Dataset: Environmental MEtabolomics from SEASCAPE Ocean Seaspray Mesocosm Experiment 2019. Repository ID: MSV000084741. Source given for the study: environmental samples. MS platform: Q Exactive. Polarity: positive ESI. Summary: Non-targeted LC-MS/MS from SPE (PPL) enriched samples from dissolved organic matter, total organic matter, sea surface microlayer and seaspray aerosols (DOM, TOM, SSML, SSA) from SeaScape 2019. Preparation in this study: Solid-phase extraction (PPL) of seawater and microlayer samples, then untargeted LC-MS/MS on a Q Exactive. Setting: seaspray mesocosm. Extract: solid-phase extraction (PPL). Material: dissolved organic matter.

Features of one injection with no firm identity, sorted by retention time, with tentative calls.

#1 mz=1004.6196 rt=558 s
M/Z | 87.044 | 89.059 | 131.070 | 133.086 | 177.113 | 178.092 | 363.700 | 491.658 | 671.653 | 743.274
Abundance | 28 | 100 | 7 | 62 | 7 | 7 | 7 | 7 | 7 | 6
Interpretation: [M+NH4]+ of C44H90O23, probably OCCOCCOCCOCCOCCOCCOCCOCCOCCOCCOCCOCCOCCOCCOCCOCCOCCOCCOCCOCCOCCOCCO. A better scan would help confirm this. Estimated probability 0.70.
Annotated peaks: m/z 133.086 C6H13O3+ from *CCOCCOCCO; m/z 131.070 C6H11O3+; m/z 89.059 C4H9O2+ from *CCOCCO; m/z 87.044 C4H7O2+
Structure candidates for C44H90O23 [M+NH4]+, most likely first: OCCOCCOCCOCCOCCOCCOCCOCCOCCOCCOCCOCCOCCOCCOCCOCCOCCOCCOCCOCCOCCOCCO, p=0.70; something else, p=0.30

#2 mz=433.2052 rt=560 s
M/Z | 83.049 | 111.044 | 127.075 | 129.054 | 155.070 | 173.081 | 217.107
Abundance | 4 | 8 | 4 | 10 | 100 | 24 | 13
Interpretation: Tentatively 1,4,7,14,17,20-hexaoxacyclohexacosane-8,13,21,26-tetrone, O=C1CCCCC(=O)OCCOCCOC(=O)CCCCC(=O)OCCOCCO1 or a related isomer (C20H32O10, [M+H]+). Estimated probability 0.52.
Annotated peaks: m/z 217.107 C10H17O5+; m/z 173.081 C8H13O4+; m/z 155.070 C8H11O3+; m/z 129.054 C6H9O3+; m/z 127.075 C7H11O2+; m/z 111.044 C6H7O2+; m/z 83.049 C5H7O+
Structure candidates for C20H32O10 [M+H]+, most likely first: 1,4,7,14,17,20-hexaoxacyclohexacosane-8,13,21,26-tetrone, O=C1CCCCC(=O)OCCOCCOC(=O)CCCCC(=O)OCCOCCO1, p=0.39; something else, p=0.61

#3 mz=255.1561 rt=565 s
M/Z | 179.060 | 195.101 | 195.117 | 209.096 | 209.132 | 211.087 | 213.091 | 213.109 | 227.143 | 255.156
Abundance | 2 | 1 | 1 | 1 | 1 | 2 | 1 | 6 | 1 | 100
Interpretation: Best ion formula, uncertain: C12H24NaO4+.

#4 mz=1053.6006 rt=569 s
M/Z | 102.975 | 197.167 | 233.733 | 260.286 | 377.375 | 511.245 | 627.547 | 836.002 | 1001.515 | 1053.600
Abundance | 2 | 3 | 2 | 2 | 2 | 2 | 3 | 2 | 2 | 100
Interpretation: Best ion formula, uncertain: C46H94NaO24+. This ion alone may not settle the call.

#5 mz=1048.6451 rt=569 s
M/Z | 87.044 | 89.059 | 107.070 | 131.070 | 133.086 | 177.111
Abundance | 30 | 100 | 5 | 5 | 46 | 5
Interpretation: [M+NH4]+ of C46H94O24; best candidate, uncertain: OCCOCCOCCOCCOCCOCCOCCOCCOCCOCCOCCOCCOCCOCCOCCOCCOCCOCCOCCOCCOCCOCCOCCO. Estimated probability 0.67.
Annotated peaks: m/z 177.111 C8H17O4+; m/z 133.086 C6H13O3+; m/z 131.070 C6H11O3+; m/z 107.070 C4H11O3+; m/z 89.059 C4H9O2+; m/z 87.044 C4H7O2+
Structure candidates for C46H94O24 [M+NH4]+, most likely first: OCCOCCOCCOCCOCCOCCOCCOCCOCCOCCOCCOCCOCCOCCOCCOCCOCCOCCOCCOCCOCCOCCOCCO, p=0.67; something else, p=0.33

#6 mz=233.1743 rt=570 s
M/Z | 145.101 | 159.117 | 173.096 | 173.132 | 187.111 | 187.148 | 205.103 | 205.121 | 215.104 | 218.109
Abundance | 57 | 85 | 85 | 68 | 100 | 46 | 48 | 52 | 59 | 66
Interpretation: No confident match or formula.

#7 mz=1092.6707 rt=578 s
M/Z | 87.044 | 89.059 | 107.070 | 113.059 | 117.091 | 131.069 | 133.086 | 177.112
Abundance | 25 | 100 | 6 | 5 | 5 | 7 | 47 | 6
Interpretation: [M+NH4]+ of C48H98O25; best candidate, uncertain: OCCOCCOCCOCCOCCOCCOCCOCCOCCOCCOCCOCCOCCOCCOCCOCCOCCOCCOCCOCCOCCOCCOCCOCCO. Estimated probability 0.70.
Annotated peaks: m/z 177.112 C8H17O4+; m/z 133.086 C6H13O3+; m/z 131.069 C6H11O3+; m/z 117.091 C6H13O2+; m/z 113.059 C6H9O2+; m/z 107.070 C4H11O3+; m/z 89.059 C4H9O2+; m/z 87.044 C4H7O2+
Structure candidates for C48H98O25 [M+NH4]+, most likely first: OCCOCCOCCOCCOCCOCCOCCOCCOCCOCCOCCOCCOCCOCCOCCOCCOCCOCCOCCOCCOCCOCCOCCOCCO, p=0.70; something else, p=0.30

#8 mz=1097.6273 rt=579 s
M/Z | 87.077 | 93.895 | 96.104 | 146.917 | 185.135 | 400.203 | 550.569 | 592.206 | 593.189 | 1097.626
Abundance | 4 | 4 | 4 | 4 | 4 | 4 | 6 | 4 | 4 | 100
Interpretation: Best ion formula, uncertain: C48H98NaO25+. This ion alone may not settle the call.

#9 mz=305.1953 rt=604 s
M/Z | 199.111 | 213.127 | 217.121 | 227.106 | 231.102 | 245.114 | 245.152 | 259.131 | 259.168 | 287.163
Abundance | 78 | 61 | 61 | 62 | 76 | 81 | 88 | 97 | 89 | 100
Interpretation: Best ion formula, uncertain: C15H29O6+. A better scan would help confirm this.

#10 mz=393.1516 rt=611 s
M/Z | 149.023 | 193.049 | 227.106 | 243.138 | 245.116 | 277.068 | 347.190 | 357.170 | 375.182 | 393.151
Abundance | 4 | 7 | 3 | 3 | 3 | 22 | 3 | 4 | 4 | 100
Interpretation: Best ion formula, uncertain: C18H26NaO8+. Estimated probability 0.83.
Annotated peaks: m/z 393.151 C18H26NaO8+ (precursor); m/z 277.068 C12H14NaO6+; m/z 245.116 C15H17O3+; m/z 243.138 C16H19O2+; m/z 227.106 C15H15O2+; m/z 193.049 C10H9O4+; m/z 149.023 C8H5O3+

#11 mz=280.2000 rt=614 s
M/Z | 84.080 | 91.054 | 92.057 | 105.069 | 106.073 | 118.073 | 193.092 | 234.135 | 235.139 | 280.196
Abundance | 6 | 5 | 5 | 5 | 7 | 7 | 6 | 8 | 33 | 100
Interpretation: Small ions: 105.069 C8H9+, 91.054 C7H7+, 84.080 C5H10N+.

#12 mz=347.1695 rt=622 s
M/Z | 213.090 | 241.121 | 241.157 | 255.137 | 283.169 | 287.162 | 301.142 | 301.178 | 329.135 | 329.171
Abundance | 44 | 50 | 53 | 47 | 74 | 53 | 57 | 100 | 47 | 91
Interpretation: Composition C16H27O8+; not identified further. A better scan would help confirm this.

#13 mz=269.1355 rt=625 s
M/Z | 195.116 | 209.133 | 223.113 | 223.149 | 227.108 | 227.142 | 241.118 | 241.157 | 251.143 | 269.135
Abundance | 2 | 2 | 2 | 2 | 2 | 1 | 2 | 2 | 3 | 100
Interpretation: Reads as calcium adduct ion (CaC12H25N2S+). Estimated probability 0.60.

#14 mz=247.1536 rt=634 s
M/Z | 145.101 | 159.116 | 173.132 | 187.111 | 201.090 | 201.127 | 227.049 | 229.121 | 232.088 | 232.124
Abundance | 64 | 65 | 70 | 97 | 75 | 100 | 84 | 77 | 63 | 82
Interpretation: Composition C12H23O5+; not identified further. This ion alone may not settle the call.

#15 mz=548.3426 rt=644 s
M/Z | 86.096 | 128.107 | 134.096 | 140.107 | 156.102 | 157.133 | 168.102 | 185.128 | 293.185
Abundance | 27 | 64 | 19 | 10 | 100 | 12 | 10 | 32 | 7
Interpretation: Best ion formula, uncertain: C28H46N5O6+. Estimated probability 0.57.
Annotated peaks: m/z 293.185 C16H25N2O3+; m/z 185.128 C9H17N2O2+; m/z 168.102 C9H14NO2+; m/z 157.133 C8H17N2O+; m/z 156.102 C8H14NO2+; m/z 140.107 C8H14NO+; m/z 134.096 C9H12N+; m/z 128.107 C7H14NO+; m/z 86.096 C5H12N+

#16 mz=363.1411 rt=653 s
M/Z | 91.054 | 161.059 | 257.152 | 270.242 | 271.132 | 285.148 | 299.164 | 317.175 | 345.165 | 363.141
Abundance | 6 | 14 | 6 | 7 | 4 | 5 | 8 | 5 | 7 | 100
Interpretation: Best ion formula, uncertain: C17H24NaO7+. A better scan would help confirm this. Estimated probability 0.70.
Annotated peaks: m/z 363.141 C17H24NaO7+ (precursor); m/z 271.132 C17H19O3+; m/z 161.059 C10H9O2+; m/z 91.054 C7H7+

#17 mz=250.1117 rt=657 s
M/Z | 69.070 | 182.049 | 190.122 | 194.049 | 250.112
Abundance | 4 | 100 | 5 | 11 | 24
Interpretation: [M+H]+ of C11H15N5S, probably N-(3-methylbut-2-enyl)-2-methylsulfanyl-7H-purin-6-amine, CSc1nc(NCC=C(C)C)c2[nH]cnc2n1. Class: Imidazopyrimidines. Estimated probability 0.75.
Annotated peaks: m/z 250.112 C11H16N5S+ (precursor); m/z 194.049 C7H8N5S+ from *CNc1nc(SC)nc2nc[nH]c12; m/z 182.049 C6H8N5S+ from *Nc1nc(SC)nc2nc[nH]c12; m/z 69.070 C5H9+ from *CC=C(C)C
Structure candidates for C11H15N5S [M+H]+, most likely first: N-(3-methylbut-2-enyl)-2-methylsulfanyl-7H-purin-6-amine, CSc1nc(NCC=C(C)C)c2[nH]cnc2n1, p=0.75; something else, p=0.25

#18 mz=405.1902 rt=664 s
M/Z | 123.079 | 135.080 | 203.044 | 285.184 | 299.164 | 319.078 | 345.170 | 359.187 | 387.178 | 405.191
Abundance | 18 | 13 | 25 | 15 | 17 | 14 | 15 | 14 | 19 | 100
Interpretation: Composition C22H29O7+; not identified further. Estimated probability 0.99.
Annotated peaks: m/z 405.191 C22H29O7+ (precursor); m/z 345.170 C20H25O5+; m/z 299.164 C19H23O3+; m/z 285.184 C19H25O2+; m/z 135.080 C9H11O+; m/z 123.079 C8H11O+

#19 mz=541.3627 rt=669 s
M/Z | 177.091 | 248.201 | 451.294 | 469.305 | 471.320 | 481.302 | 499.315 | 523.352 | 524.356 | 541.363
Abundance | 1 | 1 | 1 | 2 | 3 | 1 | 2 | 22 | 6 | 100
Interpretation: Ion C32H49N2O5+, likely [M+H]+ of C32H48N2O5; structure open. Estimated probability 0.80.
Annotated peaks: m/z 541.363 C32H49N2O5+ (precursor); m/z 523.352 C32H47N2O4+; m/z 499.315 C29H43N2O5+; m/z 471.320 C28H43N2O4+; m/z 469.305 C28H41N2O4+; m/z 451.294 C28H39N2O3+; m/z 248.201 C16H26NO+; m/z 177.091 C11H13O2+

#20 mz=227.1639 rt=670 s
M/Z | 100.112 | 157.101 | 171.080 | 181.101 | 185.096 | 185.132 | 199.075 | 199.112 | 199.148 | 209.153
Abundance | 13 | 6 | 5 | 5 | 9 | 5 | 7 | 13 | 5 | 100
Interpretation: Ion C13H23O3+, likely [M+H]+ of C13H22O3; structure open. Estimated probability 0.79.
Annotated peaks: m/z 209.153 C13H21O2+; m/z 157.101 C12H13+

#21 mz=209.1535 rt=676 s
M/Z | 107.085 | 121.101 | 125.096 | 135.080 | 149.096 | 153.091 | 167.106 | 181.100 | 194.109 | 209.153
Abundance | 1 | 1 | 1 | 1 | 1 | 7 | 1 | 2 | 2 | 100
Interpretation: Ion C13H21O2+, likely [M+H]+ of C13H20O2; structure open. Estimated probability 0.77.
Annotated peaks: m/z 209.153 C13H21O2+ (precursor); m/z 167.106 C10H15O2+; m/z 153.091 C9H13O2+; m/z 149.096 C10H13O+; m/z 135.080 C9H11O+; m/z 125.096 C8H13O+; m/z 121.101 C9H13+; m/z 107.085 C8H11+

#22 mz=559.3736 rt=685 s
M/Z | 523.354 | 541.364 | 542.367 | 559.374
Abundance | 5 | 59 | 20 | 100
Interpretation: Best ion formula, uncertain: C32H51N2O6+. Estimated probability 0.57.
Annotated peaks: m/z 559.374 C32H51N2O6+ (precursor); m/z 541.364 C32H49N2O5+; m/z 523.354 C32H47N2O4+
Structure candidates for C32H50N2O6 [M+H]+, most likely first: CC1CC(C)CC(C)C(O)C(C#N)=CC=CCC(C2CCCC2C(=O)N2CCOCC2)OC(=O)CC(O)C(C)C1, p=0.12; CC1(C)CC(C(CC(=O)O)NC(=O)CON=C2C=C3CCC4C(CCC5(C)C4CCC5(C)O)C3(C)CC2)CCO1, p=0.04; something else, p=0.84

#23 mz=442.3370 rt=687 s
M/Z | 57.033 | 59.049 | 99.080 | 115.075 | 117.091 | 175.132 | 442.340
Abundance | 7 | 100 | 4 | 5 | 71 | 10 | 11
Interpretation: [M+NH4]+ of C21H44O8, probably PPG (7), CC(O)COC(C)COC(C)COC(C)COC(C)COC(C)COC(C)CO. Estimated probability 0.86.
Annotated peaks: m/z 442.340 C21H48NO8+ (precursor); m/z 175.132 C9H19O3+; m/z 117.091 C6H13O2+; m/z 115.075 C6H11O2+; m/z 99.080 C6H11O+; m/z 59.049 C3H7O+; m/z 57.033 C3H5O+
Structure candidates for C21H44O8 [M+NH4]+, most likely first: PPG (7), CC(O)COC(C)COC(C)COC(C)COC(C)COC(C)COC(C)CO, p=0.86; CC(O)COCC(C)OCC(C)OCC(C)OCC(C)OCC(C)OCC(C)O, p=0.03; something else, p=0.11

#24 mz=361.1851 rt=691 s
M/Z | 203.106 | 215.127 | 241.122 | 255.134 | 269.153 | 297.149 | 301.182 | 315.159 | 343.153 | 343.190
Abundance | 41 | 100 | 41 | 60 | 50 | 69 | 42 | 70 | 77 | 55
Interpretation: Composition C17H29O8+; not identified further. A better scan would help confirm this.

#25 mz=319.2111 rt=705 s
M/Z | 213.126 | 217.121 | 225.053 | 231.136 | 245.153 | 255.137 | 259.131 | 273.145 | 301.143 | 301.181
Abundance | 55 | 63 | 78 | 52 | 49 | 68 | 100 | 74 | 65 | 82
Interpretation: Composition C16H31O6+; not identified further. This ion alone may not settle the call.

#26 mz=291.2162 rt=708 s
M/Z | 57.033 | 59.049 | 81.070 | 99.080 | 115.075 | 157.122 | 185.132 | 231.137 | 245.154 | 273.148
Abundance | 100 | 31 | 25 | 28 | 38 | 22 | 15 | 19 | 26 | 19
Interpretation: Best ion formula, uncertain: C15H31O5+. A better scan would help confirm this. Estimated probability 0.84.
Annotated peaks: m/z 157.122 C9H17O2+; m/z 115.075 C6H11O2+; m/z 99.080 C6H11O+; m/z 81.070 C6H9+; m/z 59.049 C3H7O+; m/z 57.033 C3H5O+

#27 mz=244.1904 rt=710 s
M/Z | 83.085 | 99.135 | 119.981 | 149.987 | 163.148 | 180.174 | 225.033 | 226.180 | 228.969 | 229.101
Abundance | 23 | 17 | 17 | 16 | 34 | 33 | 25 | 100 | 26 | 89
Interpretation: Tentatively N-Undecanoylglycine, CCCCCCCCCCC(=O)NCC(=O)O or a related isomer (C13H25NO3, [M+H]+).

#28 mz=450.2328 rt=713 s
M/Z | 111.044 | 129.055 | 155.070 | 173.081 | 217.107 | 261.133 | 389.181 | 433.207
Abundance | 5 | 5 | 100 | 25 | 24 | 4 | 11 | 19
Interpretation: [M+NH4]+ of C20H32O10, probably 1,4,7,14,17,20-hexaoxacyclohexacosane-8,13,21,26-tetrone, O=C1CCCCC(=O)OCCOCCOC(=O)CCCCC(=O)OCCOCCO1. Class: Carboxylic acids and derivatives. Estimated probability 0.73.
Annotated peaks: m/z 433.207 C20H33O10+; m/z 389.181 C18H29O9+; m/z 261.133 C12H21O6+; m/z 217.107 C10H17O5+; m/z 173.081 C8H13O4+; m/z 155.070 C8H11O3+; m/z 129.055 C6H9O3+; m/z 111.044 C6H7O2+
Structure candidates for C20H32O10 [M+NH4]+, most likely first: 1,4,7,14,17,20-hexaoxacyclohexacosane-8,13,21,26-tetrone, O=C1CCCCC(=O)OCCOCCOC(=O)CCCCC(=O)OCCOCCO1, p=0.73; something else, p=0.27

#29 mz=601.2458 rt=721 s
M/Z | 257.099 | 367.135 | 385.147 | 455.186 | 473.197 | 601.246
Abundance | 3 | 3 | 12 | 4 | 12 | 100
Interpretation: Ion C26H42NaO14+, likely [M+Na]+ of C26H42O14; structure open. A better scan would help confirm this. Estimated probability 0.92.
Annotated peaks: m/z 601.246 C26H42NaO14+ (precursor); m/z 473.197 C20H34NaO11+; m/z 367.135 C16H24NaO8+; m/z 257.099 C10H18NaO6+
Structure candidates for C26H42O14 [M+Na]+, most likely first: O=C(O)CCCCC(=O)OCCOCCOC(=O)CCCCC(=O)OCCOCCOC(=O)CCCCC(=O)O (in silico), p=0.14; something else, p=0.86

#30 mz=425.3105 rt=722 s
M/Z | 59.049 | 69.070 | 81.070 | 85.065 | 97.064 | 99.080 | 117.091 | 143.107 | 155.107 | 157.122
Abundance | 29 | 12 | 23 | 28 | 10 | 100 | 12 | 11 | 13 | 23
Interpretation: Tentatively PPG (7), CC(O)COC(C)COC(C)COC(C)COC(C)COC(C)COC(C)CO or a related isomer (C21H44O8, [M+H]+). Estimated probability 0.57.
Annotated peaks: m/z 157.122 C9H17O2+; m/z 155.107 C9H15O2+; m/z 143.107 C8H15O2+; m/z 117.091 C6H13O2+; m/z 99.080 C6H11O+; m/z 97.064 C6H9O+; m/z 85.065 C5H9O+; m/z 81.070 C6H9+; m/z 69.070 C5H9+; m/z 59.049 C3H7O+
Structure candidates for C21H44O8 [M+H]+, most likely first: PPG (7), CC(O)COC(C)COC(C)COC(C)COC(C)COC(C)COC(C)CO, p=0.10; something else, p=0.90

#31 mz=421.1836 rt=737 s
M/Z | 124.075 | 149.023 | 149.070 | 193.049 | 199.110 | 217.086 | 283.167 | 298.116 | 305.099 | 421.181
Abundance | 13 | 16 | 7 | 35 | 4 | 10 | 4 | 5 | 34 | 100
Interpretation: Best ion formula, uncertain: C20H30NaO8+. A better scan would help confirm this. Estimated probability 0.80.
Annotated peaks: m/z 421.181 C20H30NaO8+ (precursor); m/z 305.099 C14H18NaO6+; m/z 283.167 C17H24NaO2+; m/z 217.086 C13H13O3+; m/z 199.110 C12H16NaO+; m/z 193.049 C10H9O4+; m/z 149.023 C8H5O3+

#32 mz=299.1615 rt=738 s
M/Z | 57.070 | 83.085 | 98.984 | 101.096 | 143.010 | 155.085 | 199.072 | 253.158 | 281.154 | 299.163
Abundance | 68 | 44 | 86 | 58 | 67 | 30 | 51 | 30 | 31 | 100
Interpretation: [M+H]+ of C12H27O6P; probably Bis(2-butoxyethyl) hydrogen phosphate, CCCCOCCOP(=O)(O)OCCOCCCC or a near isomer. Class: Organic phosphoric acids and derivatives. Estimated probability 0.77.
Annotated peaks: m/z 299.163 C12H28O6P+ (precursor); m/z 199.072 C6H16O5P+; m/z 155.085 C12H11+; m/z 143.010 C2H8O5P+; m/z 101.096 C6H13O+; m/z 98.984 H4O4P+; m/z 83.085 C6H11+; m/z 57.070 C4H9+
Structure candidates for C12H27O6P [M+H]+, most likely first: Bis(2-butoxyethyl) hydrogen phosphate, CCCCOCCOP(=O)(O)OCCOCCCC, p=0.47; bis[2-(2-methylpropoxy)ethyl] hydrogen phosphate, CC(C)COCCOP(=O)(O)OCCOCC(C)C, p=0.03; something else, p=0.50

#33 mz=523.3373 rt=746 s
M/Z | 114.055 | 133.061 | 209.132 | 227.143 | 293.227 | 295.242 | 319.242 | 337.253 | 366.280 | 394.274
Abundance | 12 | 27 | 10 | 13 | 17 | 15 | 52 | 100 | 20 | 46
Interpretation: Composition C28H47N2O7+; not identified further.

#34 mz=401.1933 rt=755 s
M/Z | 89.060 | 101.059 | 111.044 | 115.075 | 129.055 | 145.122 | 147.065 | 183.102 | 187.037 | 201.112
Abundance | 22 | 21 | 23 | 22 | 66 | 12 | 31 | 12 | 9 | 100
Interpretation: Formula candidates: C21H30NaO6+ 0.17. Small ions: 147.065 C6H11O4+, 145.122 C8H17O2+, 129.055 C6H9O3+, 115.075 C6H11O2+, 111.044 C6H7O2+, 101.059 C5H9O2+, 89.060 C4H9O2+.
